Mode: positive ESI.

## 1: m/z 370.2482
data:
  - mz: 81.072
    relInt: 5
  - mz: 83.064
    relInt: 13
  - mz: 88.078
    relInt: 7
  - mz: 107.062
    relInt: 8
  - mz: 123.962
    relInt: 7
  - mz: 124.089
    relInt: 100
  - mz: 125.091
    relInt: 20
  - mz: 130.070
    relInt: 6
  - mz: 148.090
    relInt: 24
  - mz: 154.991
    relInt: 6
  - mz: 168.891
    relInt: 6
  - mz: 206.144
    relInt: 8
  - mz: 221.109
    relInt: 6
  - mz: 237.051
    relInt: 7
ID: Tentative composition C22H32N3O2+. Another ion of the same compound would help confirm this. It comes off at 9.3 min.
Assigned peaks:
- 81.072 C6H9+
- 88.078 C4H10NO+
- 107.062 C6H7N2+

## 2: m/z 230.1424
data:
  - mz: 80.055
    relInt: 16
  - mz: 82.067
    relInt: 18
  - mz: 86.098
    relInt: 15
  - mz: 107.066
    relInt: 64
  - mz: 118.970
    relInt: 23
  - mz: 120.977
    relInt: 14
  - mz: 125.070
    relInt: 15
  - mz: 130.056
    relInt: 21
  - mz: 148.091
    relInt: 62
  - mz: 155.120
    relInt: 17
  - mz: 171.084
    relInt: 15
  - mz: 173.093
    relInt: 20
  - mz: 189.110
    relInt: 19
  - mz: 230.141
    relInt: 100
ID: Formula: undetermined. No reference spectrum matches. It comes off at 9.3 min.

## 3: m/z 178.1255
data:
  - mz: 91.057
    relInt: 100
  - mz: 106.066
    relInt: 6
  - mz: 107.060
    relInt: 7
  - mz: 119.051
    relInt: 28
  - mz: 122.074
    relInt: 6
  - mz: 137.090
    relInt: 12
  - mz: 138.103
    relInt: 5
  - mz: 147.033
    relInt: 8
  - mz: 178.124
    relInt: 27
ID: Tentative composition C8H20NOS+. This scan alone may not settle the call. It comes off at 9.2 min.
Assigned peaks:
- 91.057 C4H11S+
- 119.051 C5H11OS+
- 178.124 precursor

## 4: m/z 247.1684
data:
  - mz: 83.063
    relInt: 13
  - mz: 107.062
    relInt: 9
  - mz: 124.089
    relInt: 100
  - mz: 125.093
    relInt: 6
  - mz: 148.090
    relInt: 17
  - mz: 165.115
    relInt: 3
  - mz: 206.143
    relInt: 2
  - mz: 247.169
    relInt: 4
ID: The ion at 124.089 would be the monomer if this is a proton-bound dimer. Candidate ion formulas, none certain: C16H23O2+ (50% of fragment height). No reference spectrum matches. It comes off at 9.3 min.

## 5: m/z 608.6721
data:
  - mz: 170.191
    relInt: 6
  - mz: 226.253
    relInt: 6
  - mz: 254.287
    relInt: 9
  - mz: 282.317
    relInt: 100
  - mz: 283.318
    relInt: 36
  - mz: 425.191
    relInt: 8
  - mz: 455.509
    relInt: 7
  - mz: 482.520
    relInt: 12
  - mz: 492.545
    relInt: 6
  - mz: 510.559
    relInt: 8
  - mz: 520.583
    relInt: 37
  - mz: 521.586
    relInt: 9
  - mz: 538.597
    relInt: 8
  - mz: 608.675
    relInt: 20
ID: Tentative composition C41H86NO+. It comes off at 8.7 min.
Assigned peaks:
- 170.191 C11H24N+
- 226.253 C15H32N+
- 254.287 C17H36N+
- 282.317 C19H40N+
- 510.559 C34H72NO+
- 520.583 C36H74N+
- 538.597 C36H76NO+
- 608.675 precursor

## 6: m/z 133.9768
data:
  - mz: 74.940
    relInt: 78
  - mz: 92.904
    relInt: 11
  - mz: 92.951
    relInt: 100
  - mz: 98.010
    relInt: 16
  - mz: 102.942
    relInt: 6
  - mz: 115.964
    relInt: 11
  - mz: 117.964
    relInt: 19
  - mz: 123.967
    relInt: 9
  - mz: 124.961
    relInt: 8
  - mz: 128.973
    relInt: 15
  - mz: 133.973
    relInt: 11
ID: Reads as inorganic or metal-containing ion. It comes off at 9.3 min.

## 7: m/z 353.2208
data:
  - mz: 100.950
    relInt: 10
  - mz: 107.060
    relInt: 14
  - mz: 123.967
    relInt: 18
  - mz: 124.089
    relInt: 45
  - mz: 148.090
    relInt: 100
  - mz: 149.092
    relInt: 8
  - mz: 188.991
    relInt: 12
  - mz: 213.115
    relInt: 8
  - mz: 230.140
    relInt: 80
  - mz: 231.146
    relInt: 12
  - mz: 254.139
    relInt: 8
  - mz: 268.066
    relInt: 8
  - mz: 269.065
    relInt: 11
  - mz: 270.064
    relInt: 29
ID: Tentative composition C22H29N2O2+. This scan alone may not settle the call. It comes off at 9.3 min.
Assigned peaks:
- 107.060 C6H7N2+

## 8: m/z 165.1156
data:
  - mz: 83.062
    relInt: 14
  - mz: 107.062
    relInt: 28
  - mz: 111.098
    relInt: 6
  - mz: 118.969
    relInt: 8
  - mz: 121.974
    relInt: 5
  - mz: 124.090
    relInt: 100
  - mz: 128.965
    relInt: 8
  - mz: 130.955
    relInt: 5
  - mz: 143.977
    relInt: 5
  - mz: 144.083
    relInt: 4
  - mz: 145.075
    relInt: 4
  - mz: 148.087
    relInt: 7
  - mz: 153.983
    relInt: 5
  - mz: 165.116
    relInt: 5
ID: Tentative composition C8H13N4+. This scan alone may not settle the call. Some main peaks are unassigned, so the spectrum may be mixed. It comes off at 9.3 min.

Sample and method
Organisms in the study include: Mus musculus, Leishmania major
MS platform: maXis
Data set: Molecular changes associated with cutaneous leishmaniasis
